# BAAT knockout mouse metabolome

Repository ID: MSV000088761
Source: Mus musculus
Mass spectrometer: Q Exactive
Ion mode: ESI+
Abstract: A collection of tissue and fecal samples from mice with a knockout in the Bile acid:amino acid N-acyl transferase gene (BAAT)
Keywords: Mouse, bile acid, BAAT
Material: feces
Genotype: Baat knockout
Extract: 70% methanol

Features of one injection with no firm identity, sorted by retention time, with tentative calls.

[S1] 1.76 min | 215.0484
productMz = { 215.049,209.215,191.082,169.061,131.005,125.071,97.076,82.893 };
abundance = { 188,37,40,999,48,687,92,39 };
assignment = ["C8H11N2O3S+ (precursor)","","","C7H9N2O3+","","C6H9N2O+","C5H9N2+",""]
Identity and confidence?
Ion formula probably C8H11N2O3S+.

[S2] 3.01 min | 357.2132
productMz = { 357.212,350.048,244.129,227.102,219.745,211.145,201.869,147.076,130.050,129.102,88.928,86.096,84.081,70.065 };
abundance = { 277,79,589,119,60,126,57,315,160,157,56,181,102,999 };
assignment = ["C16H29N4O5+ (precursor)","","C10H18N3O4+","C10H15N2O4+","","C11H19N2O2+","","C5H11N2O3+","C5H8NO3+","C6H13N2O+","","C5H12N+","C5H10N+","C4H8N+"]
What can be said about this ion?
[M+H]+ of C16H28N4O5; a weak lead is Ile-Pro-Gln, CCC(C)C(N)C(=O)N1CCCC1C(=O)NC(CCC(N)=O)C(=O)O or something close to it.
Possible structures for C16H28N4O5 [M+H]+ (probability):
  Leu-Pro-Gln, CC(C)CC(N)C(=O)N1CCCC1C(=O)NC(CCC(N)=O)C(=O)O: 0.24
  Ile-Pro-Gln, CCC(C)C(N)C(=O)N1CCCC1C(=O)NC(CCC(N)=O)C(=O)O: 0.15
  none of these: 0.61

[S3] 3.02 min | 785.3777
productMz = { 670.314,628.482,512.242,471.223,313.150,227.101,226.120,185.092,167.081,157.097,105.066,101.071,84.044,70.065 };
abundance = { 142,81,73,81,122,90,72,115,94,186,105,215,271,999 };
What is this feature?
Low-mass fragments fit 167.081 C8H11N2O2+, 157.097 C7H13N2O2+, 105.066 C3H9N2O2+, 101.071 C4H9N2O+, 84.044 C4H6NO+, 70.065 C4H8N+. Possible markers: 84.044 (glutamate or glutamine fragment), 70.065 (proline immonium).

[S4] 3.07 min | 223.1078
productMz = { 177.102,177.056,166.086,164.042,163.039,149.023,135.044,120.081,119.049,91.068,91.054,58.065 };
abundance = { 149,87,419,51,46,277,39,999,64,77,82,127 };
assignment = ["C10H13N2O+","","C9H12NO2+","","C9H7O3+","C8H5O3+","","C8H10N+","C8H7O+","","C7H7+","C3H8N+"]
Identity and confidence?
Likely Glycyl-phenylalanine, NCC(=O)NC(Cc1ccccc1)C(=O)O or a close isomer (C11H14N2O3, [M+H]+). Likely class: Carboxylic acids and derivatives.
Possible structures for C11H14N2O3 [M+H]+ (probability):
  Glycyl-phenylalanine, NCC(=O)NC(Cc1ccccc1)C(=O)O: 0.89
  none of these: 0.11

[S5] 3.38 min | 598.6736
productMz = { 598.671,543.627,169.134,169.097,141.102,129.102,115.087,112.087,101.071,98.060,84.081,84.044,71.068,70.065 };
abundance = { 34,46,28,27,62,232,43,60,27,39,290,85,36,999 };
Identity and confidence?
Low-mass fragments fit 141.102 C7H13N2O+, 129.102 C6H13N2O+, 112.087 C5H10N3+, 84.081 C5H10N+, 84.044 C4H6NO+, 70.065 C4H8N+. Possible markers: 84.081 (lysine or pipecolate immonium), 70.065 (proline immonium).

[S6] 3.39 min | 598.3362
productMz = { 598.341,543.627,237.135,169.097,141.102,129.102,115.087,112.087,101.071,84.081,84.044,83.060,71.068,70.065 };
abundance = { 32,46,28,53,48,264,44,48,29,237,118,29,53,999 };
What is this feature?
Low-mass fragments fit 169.097 C8H13N2O2+, 129.102 C6H13N2O+, 84.081 C5H10N+, 84.044 C4H6NO+, 70.065 C4H8N+. Possible markers: 84.081 (lysine or pipecolate immonium), 70.065 (proline immonium).

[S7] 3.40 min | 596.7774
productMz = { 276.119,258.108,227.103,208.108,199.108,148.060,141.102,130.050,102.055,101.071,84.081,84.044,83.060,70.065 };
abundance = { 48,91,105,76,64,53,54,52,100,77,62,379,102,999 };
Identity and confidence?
Low-mass fragments fit 148.060 C5H10NO4+, 141.102 C7H13N2O+, 130.050 C5H8NO3+, 102.055 C4H8NO2+, 101.071 C4H9N2O+, 84.081 C5H10N+, 84.044 C4H6NO+, 83.060 C4H7N2+, 70.065 C4H8N+. Possible markers: 84.044 (glutamate or glutamine fragment), 70.065 (proline immonium).

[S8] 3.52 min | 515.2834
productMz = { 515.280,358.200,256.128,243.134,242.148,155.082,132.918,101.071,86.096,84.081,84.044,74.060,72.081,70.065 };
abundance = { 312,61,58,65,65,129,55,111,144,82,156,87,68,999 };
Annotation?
Low-mass fragments fit 155.082 C7H11N2O2+, 101.071 C4H9N2O+, 86.096 C5H12N+, 84.081 C5H10N+, 84.044 C4H6NO+, 74.060 C3H8NO+, 72.081 C4H10N+, 70.065 C4H8N+. Possible markers: 84.044 (glutamate or glutamine fragment), 70.065 (proline immonium). Tentative formulas, best first: C25H40N4NaO6+ 0.11.

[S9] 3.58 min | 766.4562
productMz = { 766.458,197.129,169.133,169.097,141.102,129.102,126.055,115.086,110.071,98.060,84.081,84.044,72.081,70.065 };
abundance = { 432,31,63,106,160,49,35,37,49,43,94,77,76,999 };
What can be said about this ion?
Low-mass fragments fit 169.097 C8H13N2O2+, 141.102 C7H13N2O+, 84.081 C5H10N+, 84.044 C4H6NO+, 72.081 C4H10N+, 70.065 C4H8N+. Possible markers: 70.065 (proline immonium).

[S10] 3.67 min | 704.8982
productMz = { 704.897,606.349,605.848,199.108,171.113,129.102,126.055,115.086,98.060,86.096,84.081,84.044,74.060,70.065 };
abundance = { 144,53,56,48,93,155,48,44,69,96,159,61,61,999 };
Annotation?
Low-mass fragments fit 171.113 C8H15N2O2+, 129.102 C6H13N2O+, 98.060 C5H8NO+, 86.096 C5H12N+, 84.081 C5H10N+, 84.044 C4H6NO+, 74.060 C3H8NO+, 70.065 C4H8N+. Possible markers: 84.081 (lysine or pipecolate immonium), 70.065 (proline immonium).

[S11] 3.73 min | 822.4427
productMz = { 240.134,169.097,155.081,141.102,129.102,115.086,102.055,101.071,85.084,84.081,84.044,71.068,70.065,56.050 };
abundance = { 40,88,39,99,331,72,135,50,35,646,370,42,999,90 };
assignment = ["","C8H13N2O2+","","C7H13N2O+","C6H13N2O+","C5H11N2O+","C4H8NO2+","C4H9N2O+","","C5H10N+","C4H6NO+","","C4H8N+","C3H6N+"]
Annotation?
Ion formula probably C47H60N5O8+.

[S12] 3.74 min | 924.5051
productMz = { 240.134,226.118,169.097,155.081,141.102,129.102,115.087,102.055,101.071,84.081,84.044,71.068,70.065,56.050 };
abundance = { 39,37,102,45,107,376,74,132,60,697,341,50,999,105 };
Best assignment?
Low-mass fragments fit 169.097 C8H13N2O2+, 141.102 C7H13N2O+, 129.102 C6H13N2O+, 115.087 C5H11N2O+, 102.055 C4H8NO2+, 101.071 C4H9N2O+, 84.081 C5H10N+, 84.044 C4H6NO+, 70.065 C4H8N+, 56.050 C3H6N+. Possible markers: 84.081 (lysine or pipecolate immonium), 84.044 (glutamate or glutamine fragment), 70.065 (proline immonium).

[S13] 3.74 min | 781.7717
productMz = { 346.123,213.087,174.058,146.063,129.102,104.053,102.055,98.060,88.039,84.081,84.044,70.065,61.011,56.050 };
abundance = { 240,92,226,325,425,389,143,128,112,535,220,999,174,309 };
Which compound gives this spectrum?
Low-mass fragments fit 129.102 C6H13N2O+, 102.055 C4H8NO2+, 98.060 C5H8NO+, 88.039 C3H6NO2+, 84.081 C5H10N+, 84.044 C4H6NO+, 70.065 C4H8N+, 56.050 C3H6N+. Possible markers: 84.081 (lysine or pipecolate immonium), 84.044 (glutamate or glutamine fragment), 70.065 (proline immonium).

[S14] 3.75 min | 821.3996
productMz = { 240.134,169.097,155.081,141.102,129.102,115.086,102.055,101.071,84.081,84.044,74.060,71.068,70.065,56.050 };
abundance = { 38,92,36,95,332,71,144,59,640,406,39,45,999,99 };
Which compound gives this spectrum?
Low-mass fragments fit 169.097 C8H13N2O2+, 141.102 C7H13N2O+, 129.102 C6H13N2O+, 115.086 C5H11N2O+, 102.055 C4H8NO2+, 101.071 C4H9N2O+, 84.081 C5H10N+, 84.044 C4H6NO+, 70.065 C4H8N+, 56.050 C3H6N+. Possible markers: 84.081 (lysine or pipecolate immonium), 84.044 (glutamate or glutamine fragment), 70.065 (proline immonium).

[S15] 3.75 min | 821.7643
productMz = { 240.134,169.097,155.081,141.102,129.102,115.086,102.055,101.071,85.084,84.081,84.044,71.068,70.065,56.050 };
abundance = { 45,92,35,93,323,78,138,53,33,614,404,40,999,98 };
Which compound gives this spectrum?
Low-mass fragments fit 169.097 C8H13N2O2+, 141.102 C7H13N2O+, 129.102 C6H13N2O+, 115.086 C5H11N2O+, 102.055 C4H8NO2+, 101.071 C4H9N2O+, 84.081 C5H10N+, 84.044 C4H6NO+, 70.065 C4H8N+, 56.050 C3H6N+. Possible markers: 84.081 (lysine or pipecolate immonium), 84.044 (glutamate or glutamine fragment), 70.065 (proline immonium).
